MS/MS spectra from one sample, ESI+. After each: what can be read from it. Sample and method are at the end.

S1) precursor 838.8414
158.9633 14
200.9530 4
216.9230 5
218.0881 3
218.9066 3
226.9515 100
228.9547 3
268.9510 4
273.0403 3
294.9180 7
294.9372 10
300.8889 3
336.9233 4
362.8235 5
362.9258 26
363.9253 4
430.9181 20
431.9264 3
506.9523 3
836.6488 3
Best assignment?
Reads as salt cluster ion (C12H8O20F6Na11+). Observed at 9.7 min.

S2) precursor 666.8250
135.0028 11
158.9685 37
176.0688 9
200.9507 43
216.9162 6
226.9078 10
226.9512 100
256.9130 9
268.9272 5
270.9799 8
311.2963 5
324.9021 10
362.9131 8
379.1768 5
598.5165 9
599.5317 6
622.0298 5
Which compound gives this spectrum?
Reads as inorganic or metal-containing ion. Observed at 9.6 min.

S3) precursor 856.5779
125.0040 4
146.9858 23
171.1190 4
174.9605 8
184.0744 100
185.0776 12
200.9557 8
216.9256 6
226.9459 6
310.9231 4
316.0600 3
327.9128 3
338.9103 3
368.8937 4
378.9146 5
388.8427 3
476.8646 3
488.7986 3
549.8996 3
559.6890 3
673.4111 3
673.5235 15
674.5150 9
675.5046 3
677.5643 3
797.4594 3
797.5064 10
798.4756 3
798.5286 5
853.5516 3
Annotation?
The ion is C48H84NNaO8P+. Likely class: Glycerophospholipids. A better scan would help confirm this. Observed at 8.5 min.
Peak formulas, by exact mass: m/z 200.9557 C4H3NaO6P+; m/z 797.5064 C45H75NaO8P+ (loss of C3H9N)

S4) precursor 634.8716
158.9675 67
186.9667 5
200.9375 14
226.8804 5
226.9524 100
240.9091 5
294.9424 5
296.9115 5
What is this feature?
Reads as inorganic or metal-containing ion. Observed at 9.3 min.

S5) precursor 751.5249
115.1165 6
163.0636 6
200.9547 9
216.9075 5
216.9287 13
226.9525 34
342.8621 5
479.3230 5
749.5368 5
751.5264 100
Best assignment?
Ion formula probably C43H76O8P+. Another ion of the same compound would help confirm this. Observed at 9.3 min.

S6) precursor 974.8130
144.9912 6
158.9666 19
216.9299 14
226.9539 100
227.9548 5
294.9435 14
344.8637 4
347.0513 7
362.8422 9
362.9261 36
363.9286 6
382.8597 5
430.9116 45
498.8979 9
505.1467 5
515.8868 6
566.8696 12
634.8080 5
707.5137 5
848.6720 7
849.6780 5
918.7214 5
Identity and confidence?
Ion formula probably C63H108NO6+. A better scan would help confirm this. Much of the strong signal is not assigned to this ion. Observed at 10.0 min.

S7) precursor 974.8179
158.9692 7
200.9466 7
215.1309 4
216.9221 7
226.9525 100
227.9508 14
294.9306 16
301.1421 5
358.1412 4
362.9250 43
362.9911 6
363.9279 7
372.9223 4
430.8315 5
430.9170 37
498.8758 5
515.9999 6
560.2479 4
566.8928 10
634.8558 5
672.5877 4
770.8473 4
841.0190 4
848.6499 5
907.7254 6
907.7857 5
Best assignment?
Ion formula probably C63H108NO6+. A better scan would help confirm this. Much of the strong signal is not assigned to this ion. Observed at 10.1 min.

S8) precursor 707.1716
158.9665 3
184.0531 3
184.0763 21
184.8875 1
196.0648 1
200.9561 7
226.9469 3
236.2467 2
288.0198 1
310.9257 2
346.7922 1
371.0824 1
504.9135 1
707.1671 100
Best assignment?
Reads as siloxane background ion. A better scan would help confirm this. Observed at 8.5 min.

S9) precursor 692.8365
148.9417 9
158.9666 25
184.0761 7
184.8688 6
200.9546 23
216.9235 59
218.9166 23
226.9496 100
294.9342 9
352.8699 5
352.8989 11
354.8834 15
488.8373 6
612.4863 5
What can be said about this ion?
Reads as inorganic or metal-containing ion. Observed at 9.7 min.

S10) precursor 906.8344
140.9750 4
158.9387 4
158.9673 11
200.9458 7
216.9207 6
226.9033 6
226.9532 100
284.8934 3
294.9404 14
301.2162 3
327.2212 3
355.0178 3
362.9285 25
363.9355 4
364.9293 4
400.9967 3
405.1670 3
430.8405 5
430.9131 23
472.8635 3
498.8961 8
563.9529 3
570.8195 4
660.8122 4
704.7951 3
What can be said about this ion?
Reads as salt cluster ion (C13H9O22F6Na12+). A better scan would help confirm this. Observed at 9.6 min.

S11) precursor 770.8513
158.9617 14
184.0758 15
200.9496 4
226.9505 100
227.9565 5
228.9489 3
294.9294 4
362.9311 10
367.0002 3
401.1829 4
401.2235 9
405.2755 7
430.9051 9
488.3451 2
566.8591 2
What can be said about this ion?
Reads as salt cluster ion (C11H7O18F6Na10+). Observed at 9.8 min.

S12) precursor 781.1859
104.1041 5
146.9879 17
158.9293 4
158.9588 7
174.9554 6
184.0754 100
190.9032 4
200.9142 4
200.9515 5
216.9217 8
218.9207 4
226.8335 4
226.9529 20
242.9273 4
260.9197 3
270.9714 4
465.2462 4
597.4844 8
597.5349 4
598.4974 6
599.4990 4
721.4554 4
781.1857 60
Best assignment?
Reads as siloxane background ion. A better scan would help confirm this. Observed at 8.9 min.

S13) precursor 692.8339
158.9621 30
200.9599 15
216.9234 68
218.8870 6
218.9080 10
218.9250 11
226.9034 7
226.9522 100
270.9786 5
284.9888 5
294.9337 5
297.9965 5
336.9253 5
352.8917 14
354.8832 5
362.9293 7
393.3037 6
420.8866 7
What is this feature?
Reads as inorganic or metal-containing ion. Observed at 9.9 min.

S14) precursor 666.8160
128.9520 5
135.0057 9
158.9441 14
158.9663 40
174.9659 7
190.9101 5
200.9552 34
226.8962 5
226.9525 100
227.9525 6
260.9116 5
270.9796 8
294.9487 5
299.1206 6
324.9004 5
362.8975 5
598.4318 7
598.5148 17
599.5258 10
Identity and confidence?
Reads as inorganic or metal-containing ion. Observed at 9.5 min.

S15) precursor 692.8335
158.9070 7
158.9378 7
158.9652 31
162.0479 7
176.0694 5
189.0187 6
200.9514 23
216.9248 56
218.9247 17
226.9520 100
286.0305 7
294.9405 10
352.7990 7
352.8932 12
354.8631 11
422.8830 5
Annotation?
Reads as inorganic or metal-containing ion. Observed at 9.8 min.

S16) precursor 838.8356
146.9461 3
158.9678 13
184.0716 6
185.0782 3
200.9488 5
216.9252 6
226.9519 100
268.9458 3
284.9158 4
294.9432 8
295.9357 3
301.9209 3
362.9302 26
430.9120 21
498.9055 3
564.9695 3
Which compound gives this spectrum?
Reads as salt cluster ion (C12H8O20F6Na11+). Observed at 9.5 min.

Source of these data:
Source given for the study: animalia
Acquired on: maXis
Preparation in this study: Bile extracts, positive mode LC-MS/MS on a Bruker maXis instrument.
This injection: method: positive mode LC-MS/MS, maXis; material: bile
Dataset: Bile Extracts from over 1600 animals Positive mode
